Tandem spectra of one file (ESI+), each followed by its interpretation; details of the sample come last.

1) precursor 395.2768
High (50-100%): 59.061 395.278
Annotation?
The ion is C21H40NaO5+. Another ion of the same compound would help confirm this. Much of the strong signal is not assigned to this ion. Observed at 203 s.

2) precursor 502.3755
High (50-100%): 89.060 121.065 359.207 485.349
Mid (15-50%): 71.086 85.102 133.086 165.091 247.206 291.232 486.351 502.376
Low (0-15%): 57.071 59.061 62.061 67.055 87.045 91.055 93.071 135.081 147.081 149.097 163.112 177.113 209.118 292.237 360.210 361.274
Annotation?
Peaks explained: 485.349 C27H49O7+, 359.207 C18H31O7+, 121.065 C8H9O+, 71.086 C5H11+. [M+NH4]+ of C27H48O7; a weak lead is CCCCCCCCCc1ccc(OCCOCCOCCOCCOCCOCCO)cc1 or something close to it. Likely class: Benzene and substituted derivatives. Observed at 200 s.
Candidates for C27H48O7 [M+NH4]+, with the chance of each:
  CCCCCCC(C)(C)c1ccc(OCCOCCOCCOCCOCCOCCO)cc1 21%
  CCCCCCCCCc1ccc(OCCOCCOCCOCCOCCOCCO)cc1 14%
  something else 65%

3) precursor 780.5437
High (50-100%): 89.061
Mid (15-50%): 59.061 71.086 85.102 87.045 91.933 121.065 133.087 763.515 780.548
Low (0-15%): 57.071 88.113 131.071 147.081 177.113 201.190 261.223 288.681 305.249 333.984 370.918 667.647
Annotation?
Fragments: 133.087 C6H13O3+, 89.061 C4H9O2+. Ion formula probably C40H78NO13+. Observed at 196 s.

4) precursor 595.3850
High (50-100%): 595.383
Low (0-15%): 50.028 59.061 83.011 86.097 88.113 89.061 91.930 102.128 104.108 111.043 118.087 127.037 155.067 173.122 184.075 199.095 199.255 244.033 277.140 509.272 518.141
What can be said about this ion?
Ion formula probably C31H56NaO9+. Another ion of the same compound would help confirm this. Observed at 196 s.

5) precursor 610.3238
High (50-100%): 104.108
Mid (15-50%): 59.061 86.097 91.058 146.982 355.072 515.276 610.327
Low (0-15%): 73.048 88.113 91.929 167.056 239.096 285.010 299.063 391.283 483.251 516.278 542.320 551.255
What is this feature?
Neutral losses: C3H9N to 551.255. Fragments with one fitting formula: 104.108 C5H14NO+, 86.097 C5H12N+, 59.061 C2H7N2+. Possible markers: 104.108 (choline). Observed at 195 s.

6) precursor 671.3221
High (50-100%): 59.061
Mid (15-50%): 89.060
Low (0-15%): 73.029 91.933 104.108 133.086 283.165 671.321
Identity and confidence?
Fragments with one fitting formula: 89.060 C4H9O2+, 73.029 C3H5O2+, 59.061 C2H7N2+. Possible markers: 89.060 (polyethylene glycol unit). Observed at 199 s.

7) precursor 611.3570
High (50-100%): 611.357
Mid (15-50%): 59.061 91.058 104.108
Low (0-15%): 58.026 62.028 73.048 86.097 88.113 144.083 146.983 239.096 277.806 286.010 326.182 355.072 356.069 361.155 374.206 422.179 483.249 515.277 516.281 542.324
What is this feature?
Fragments with one fitting formula: 104.108 C5H14NO+, 86.097 C5H12N+, 59.061 C2H7N2+. Possible markers: 104.108 (choline). Observed at 199 s.

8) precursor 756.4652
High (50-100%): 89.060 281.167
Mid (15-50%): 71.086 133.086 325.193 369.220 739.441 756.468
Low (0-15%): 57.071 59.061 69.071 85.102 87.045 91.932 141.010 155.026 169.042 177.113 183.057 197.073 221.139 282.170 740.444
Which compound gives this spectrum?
Neutral losses: NH3 to 739.441. Candidate ion formulas, none certain: C38H66N3O12+ (score 0.59, explains 91%). The first would be C38H62N2O12 as [M+NH4]+. If C38H66N3O12+: main product ions: 325.193 C20H25N2O2+, 281.167 C18H21N2O+, 133.086 C6H13O3+, 89.060 C4H9O2+. Observed at 201 s.

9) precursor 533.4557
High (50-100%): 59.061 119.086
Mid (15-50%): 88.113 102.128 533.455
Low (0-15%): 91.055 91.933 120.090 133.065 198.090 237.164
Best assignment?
The ion is C32H62NaO4+. Another ion of the same compound would help confirm this. Observed at 202 s.

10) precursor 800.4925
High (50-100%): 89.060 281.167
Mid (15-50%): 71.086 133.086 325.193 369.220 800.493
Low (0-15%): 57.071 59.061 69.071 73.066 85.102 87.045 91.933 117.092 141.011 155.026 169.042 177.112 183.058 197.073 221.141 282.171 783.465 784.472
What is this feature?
Fragments with one fitting formula: 89.060 C4H9O2+, 85.102 C6H13+, 71.086 C5H11+. Possible markers: 89.060 (polyethylene glycol unit). Observed at 198 s.

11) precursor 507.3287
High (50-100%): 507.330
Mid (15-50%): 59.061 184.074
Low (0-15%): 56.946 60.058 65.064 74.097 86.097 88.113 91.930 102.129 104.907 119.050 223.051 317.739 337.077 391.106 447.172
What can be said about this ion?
Fragments with one fitting formula: 88.113 C5H14N+, 86.097 C5H12N+, 59.061 C2H7N2+. Observed at 199 s.

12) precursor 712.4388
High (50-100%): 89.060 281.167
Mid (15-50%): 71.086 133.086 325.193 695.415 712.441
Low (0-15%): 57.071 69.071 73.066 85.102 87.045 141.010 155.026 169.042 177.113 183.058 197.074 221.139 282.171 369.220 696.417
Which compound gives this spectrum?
Neutral losses: NH3 to 695.415. Fragments with one fitting formula: 89.060 C4H9O2+, 85.102 C6H13+, 71.086 C5H11+. Possible markers: 89.060 (polyethylene glycol unit). Candidate ion formulas, none certain: C34H67NO12P+ (score 0.41, explains 100%). Observed at 203 s.

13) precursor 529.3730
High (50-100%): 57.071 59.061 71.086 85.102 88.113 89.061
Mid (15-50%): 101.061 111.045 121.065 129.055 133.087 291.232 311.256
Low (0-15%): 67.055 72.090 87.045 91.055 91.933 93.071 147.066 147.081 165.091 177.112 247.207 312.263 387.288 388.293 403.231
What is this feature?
Fragments: 129.055 C6H9O3+, 111.045 C6H7O2+, 101.061 C5H9O2+, 85.102 C6H13+, 71.086 C5H11+, 57.071 C4H9+. Ion formula probably C29H53O8+. Observed at 201 s.

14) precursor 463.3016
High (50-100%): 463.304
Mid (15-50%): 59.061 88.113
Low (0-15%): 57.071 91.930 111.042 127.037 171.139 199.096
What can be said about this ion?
The ion is C25H44NaO6+. Another ion of the same compound would help confirm this. Observed at 202 s.

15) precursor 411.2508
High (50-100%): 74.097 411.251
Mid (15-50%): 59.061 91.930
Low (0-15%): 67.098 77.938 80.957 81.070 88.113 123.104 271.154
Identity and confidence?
Fragments with one fitting formula: 88.113 C5H14N+, 74.097 C4H12N+, 59.061 C2H7N2+. Observed at 198 s.

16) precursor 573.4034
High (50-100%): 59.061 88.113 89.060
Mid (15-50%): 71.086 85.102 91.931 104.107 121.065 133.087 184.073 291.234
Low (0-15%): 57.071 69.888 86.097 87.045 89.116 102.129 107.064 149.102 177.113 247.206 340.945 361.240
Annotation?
Fragments with one fitting formula: 89.060 C4H9O2+, 88.113 C5H14N+, 59.061 C2H7N2+. Possible markers: 89.060 (polyethylene glycol unit). Observed at 198 s.

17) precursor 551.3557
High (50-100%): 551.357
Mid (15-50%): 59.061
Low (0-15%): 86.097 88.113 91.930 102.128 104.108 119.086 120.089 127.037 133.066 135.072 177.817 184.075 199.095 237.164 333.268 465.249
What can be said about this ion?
Fragments with one fitting formula: 119.086 C9H11+, 88.113 C5H14N+, 59.061 C2H7N2+. Observed at 199 s.

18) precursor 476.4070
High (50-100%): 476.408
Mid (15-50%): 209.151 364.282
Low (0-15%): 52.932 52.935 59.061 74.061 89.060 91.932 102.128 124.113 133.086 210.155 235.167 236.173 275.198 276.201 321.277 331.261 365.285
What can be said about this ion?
Fragments with one fitting formula: 102.128 C6H16N+, 74.061 C3H8NO+, 59.061 C2H7N2+. Observed at 198 s.

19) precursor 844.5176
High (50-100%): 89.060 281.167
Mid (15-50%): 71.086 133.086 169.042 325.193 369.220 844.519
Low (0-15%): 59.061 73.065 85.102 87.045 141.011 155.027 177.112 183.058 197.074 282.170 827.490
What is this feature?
Fragments with one fitting formula: 89.060 C4H9O2+, 85.102 C6H13+, 71.086 C5H11+. Possible markers: 89.060 (polyethylene glycol unit). Observed at 197 s.

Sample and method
Organism or sample type: Homo sapiens
Mass spectrometer: Q-Exactive
Preparation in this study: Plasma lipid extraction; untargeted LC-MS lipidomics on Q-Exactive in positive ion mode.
Method: positive mode LC-MS, Q-Exactive
Clinical group: early-stage lung cancer
Material: plasma
Dataset: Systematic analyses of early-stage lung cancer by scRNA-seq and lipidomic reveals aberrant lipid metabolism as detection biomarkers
